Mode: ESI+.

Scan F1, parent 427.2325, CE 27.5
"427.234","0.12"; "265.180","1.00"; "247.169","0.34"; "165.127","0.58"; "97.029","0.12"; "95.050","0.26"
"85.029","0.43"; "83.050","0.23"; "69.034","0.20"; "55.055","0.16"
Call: Neutral losses: C6H10O5 to 265.180, C6H12O6 to 247.169. Ion C22H35O8+, likely [M+H]+ of C22H34O8; structure open. Estimated probability 0.75.

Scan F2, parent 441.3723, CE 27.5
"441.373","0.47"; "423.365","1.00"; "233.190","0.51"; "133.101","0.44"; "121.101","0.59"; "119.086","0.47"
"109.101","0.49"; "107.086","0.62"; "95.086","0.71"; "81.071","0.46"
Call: Ion C30H49O2+, likely [M+H]+ of C30H48O2; structure open. Estimated probability 0.79.
Ranked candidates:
- Soyaspongenol C, CC1(C)C=CC2(C)CCC3(C)C(=CCC4C5(C)CCC(O)C(C)(CO)C5CCC43C)C2C1 as [M+H]+ (28%)
- soyasapogenol B, CC1(C)CC(O)C2(C)CCC3(C)C(=CCC4C5(C)CCC(O)C(C)(CO)C5CCC43C)C2C1 as [M+H-H2O]+ (8%)
- CC1C(=O)CCC2C1(C)CCC1C2(C)CCC2(C)C3CC(C)(CO)CCC3(CO)CCC12C as [M+H-H2O]+ (3%)
- something else (61%)

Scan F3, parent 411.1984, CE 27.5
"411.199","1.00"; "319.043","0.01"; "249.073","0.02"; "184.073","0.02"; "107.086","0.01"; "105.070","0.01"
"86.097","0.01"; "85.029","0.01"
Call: Fragments with one fitting formula: 107.086 C8H11+, 86.097 C5H12N+, 85.029 C4H5O2+.

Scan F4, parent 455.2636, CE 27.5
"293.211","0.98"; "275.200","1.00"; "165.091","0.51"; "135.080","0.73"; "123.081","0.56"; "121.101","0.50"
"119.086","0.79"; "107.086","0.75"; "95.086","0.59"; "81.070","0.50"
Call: Neutral losses: C6H10O5 to 293.211, C6H12O6 to 275.200. Ion C24H39O8+, likely [M+H]+ of C24H38O8; structure open. Estimated probability 0.74.

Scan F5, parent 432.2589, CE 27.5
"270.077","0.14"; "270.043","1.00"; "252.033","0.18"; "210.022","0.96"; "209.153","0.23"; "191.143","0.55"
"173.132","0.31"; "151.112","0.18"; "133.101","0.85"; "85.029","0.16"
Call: Ion C21H38NO8+, likely [M+NH4]+ of C21H34O8; structure open. Estimated probability 0.83.

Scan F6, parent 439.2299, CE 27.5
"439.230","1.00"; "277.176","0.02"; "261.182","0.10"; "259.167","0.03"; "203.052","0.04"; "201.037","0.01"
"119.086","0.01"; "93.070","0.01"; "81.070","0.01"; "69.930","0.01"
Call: Neutral losses: C6H12O6 to 259.167. Best ion formula, uncertain: C21H36NaO8+. Estimated probability 0.89.
Ranked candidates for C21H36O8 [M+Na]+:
- Dendroside a, CC1CCC2C1C1C(CCC2(O)COC2OC(CO)C(O)C(O)C2O)C1(C)CO (15%)
- something else (85%)

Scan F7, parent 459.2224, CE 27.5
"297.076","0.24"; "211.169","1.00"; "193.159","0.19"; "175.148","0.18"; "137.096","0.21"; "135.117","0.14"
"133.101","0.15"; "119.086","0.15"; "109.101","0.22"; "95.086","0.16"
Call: Neutral losses: C12H20O10 to 135.117. [M+H]+ of C22H34O10; a weak lead is CC1=CC(=O)CC(C)(C)C1CCC(C)OC1OC(COC(=O)CC(=O)O)C(O)C(O)C1O or something close to it. Estimated probability 0.65.
Ranked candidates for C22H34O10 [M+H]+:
- CC1=CC(=O)CC(C)(C)C1CCC(C)OC1OC(COC(=O)CC(=O)O)C(O)C(O)C1O (65%)
- something else (35%)

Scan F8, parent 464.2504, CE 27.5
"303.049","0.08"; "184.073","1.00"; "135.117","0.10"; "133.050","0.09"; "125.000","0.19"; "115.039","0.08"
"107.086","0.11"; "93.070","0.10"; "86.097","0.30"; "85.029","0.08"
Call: Fragments with one fitting formula: 135.117 C10H15+, 107.086 C8H11+, 86.097 C5H12N+.

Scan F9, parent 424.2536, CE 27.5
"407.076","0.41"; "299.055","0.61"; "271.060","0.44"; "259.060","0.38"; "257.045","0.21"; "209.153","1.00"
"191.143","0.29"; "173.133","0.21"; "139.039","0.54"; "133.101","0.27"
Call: Fragments with one fitting formula: 173.133 C13H17+, 139.039 C7H7O3+, 133.101 C10H13+.

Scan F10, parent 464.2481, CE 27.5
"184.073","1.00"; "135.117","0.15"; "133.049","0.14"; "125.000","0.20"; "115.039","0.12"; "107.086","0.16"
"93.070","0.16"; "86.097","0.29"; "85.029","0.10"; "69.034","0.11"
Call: Fragments with one fitting formula: 107.086 C8H11+, 93.070 C7H9+, 86.097 C5H12N+.

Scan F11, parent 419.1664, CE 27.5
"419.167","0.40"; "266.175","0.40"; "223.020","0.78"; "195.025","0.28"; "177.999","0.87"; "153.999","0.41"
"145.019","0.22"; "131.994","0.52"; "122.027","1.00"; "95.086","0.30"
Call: Best ion formula, uncertain: C18H31N2O5S2+. Estimated probability 0.58.
Ranked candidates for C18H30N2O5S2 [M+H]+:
- CCCC1CCCCCCC(O)C(=O)NC2CSSCC(NC2=O)C(=O)O1 (32%)
- CCCC1CCCCCC(O)CC(=O)NC2CSSCC(NC2=O)C(=O)O1 (9%)
- something else (59%)

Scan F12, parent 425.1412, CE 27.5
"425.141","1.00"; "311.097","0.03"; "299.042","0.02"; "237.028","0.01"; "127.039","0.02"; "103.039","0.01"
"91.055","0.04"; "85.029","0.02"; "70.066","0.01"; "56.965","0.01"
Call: Fragments with one fitting formula: 127.039 C6H7O3+, 91.055 C7H7+, 85.029 C4H5O2+.

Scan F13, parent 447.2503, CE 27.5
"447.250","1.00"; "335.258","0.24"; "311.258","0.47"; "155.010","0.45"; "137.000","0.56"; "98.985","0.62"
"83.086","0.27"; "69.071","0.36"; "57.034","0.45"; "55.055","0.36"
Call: Fragments with one fitting formula: 83.086 C6H11+. Formula candidates: C22H40O7P+ (score 0.29, explains 65%).

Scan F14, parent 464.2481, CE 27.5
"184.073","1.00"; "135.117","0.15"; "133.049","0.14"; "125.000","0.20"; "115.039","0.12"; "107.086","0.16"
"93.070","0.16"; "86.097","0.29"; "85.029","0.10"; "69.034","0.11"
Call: Fragments with one fitting formula: 107.086 C8H11+, 93.070 C7H9+, 86.097 C5H12N+.

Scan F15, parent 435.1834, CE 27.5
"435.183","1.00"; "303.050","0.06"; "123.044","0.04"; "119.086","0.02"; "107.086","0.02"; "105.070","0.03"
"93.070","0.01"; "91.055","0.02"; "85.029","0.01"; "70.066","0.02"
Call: Fragments with one fitting formula: 123.044 C7H7O2+, 119.086 C9H11+, 105.070 C8H9+.
